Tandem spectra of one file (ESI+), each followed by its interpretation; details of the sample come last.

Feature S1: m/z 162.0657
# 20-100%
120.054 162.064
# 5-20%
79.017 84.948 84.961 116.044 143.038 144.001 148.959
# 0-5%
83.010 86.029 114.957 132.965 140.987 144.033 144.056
Precursor loses C2H2O to 120.054. Tentative formulas, best first: C8H8N3O+, score 0.91. The first would be C8H7N3O as [M+H]+. Under C8H8N3O+: peaks explained: 144.056 C8H6N3+, 120.054 C6H6N3+, 79.017 C5H3O+. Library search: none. RT = 0.7 min

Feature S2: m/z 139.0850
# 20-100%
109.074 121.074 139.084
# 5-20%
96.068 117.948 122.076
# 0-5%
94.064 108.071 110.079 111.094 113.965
Precursor loses H2O to 121.074, CH2O to 109.074. Low-mass fragments fit 94.064 C6H8N+. No formula scored well. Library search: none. RT = 0.7 min

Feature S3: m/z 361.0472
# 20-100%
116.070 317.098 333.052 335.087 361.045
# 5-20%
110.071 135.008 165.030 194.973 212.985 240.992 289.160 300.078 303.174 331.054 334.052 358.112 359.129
Precursor loses CO to 333.052. Low-mass fragments fit 116.070 C5H10NO2+. No formula scored well. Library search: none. RT = 1.5 min

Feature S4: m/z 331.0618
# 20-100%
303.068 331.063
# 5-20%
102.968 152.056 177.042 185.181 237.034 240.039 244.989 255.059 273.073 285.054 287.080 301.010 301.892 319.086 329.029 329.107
Best ion formula, uncertain: C17H13ClFN2O2+. This scan alone may not settle the call. RT = 1.8 min

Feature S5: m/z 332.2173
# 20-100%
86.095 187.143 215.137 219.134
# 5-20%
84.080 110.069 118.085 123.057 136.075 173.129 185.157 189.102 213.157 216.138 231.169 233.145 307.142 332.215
Ion C15H30N3O5+, likely [M+H]+ of C15H29N3O5; structure open. Likely class: Polypeptides. This scan alone may not settle the call. RT = 2.2 min.
Structure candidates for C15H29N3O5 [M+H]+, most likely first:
Ile-Thr-Val, CCC(C)C(N)C(=O)NC(C(=O)NC(C(=O)O)C(C)C)C(C)O, p=0.25
Leu-Thr-Val, CC(C)CC(N)C(=O)NC(C(=O)NC(C(=O)O)C(C)C)C(C)O, p=0.16
other, p=0.59
Peak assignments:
332.215 C15H30N3O5+ (precursor)
231.169 C11H23N2O3+ (C4H7NO2 lost)
219.134 C9H19N2O4+ (C6H11NO lost)
187.143 C9H19N2O2+ (C6H11NO3 lost)
173.129 C8H17N2O2+ (C7H13NO3 lost)
136.075 C8H10NO+ (C7H20N2O4 lost)
118.085 C5H12NO2+
84.080 C5H10N+

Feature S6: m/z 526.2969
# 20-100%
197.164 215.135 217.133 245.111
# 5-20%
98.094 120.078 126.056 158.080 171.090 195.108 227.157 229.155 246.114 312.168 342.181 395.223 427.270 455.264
Low-mass fragments fit 126.056 C6H8NO2+. No formula scored well. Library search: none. RT = 2.9 min

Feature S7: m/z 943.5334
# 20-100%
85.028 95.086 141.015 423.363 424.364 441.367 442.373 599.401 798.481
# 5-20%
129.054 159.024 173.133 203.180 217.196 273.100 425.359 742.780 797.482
Best ion formula, uncertain: C47H79N2O17+. RT = 3.5 min.
Peak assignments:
441.367 C25H49N2O4+
425.359 C26H49O4+
423.363 C30H47O+
273.100 C18H13N2O+
217.196 C16H25+
203.180 C15H23+
173.133 C13H17+
129.054 C6H9O3+
95.086 C7H11+
85.028 C4H5O2+

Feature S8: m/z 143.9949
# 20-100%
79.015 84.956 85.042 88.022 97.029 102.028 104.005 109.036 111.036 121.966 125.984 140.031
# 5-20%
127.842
Precursor loses H2O to 125.984. No formula scored well. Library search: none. RT = 3.8 min

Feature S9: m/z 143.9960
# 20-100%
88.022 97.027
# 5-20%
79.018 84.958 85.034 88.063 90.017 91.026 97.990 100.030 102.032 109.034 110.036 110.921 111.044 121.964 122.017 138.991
Low-mass fragments fit 79.018 C5H3O+. No formula scored well. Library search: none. RT = 4.9 min

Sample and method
Mass spectrometer: maXis
Study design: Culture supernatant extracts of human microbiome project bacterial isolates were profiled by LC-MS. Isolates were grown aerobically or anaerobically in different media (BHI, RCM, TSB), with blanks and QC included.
Run details: method: C18 reverse phase, positive ESI, maXis Impact HD; run type: blank
Project: HMP cultures full set
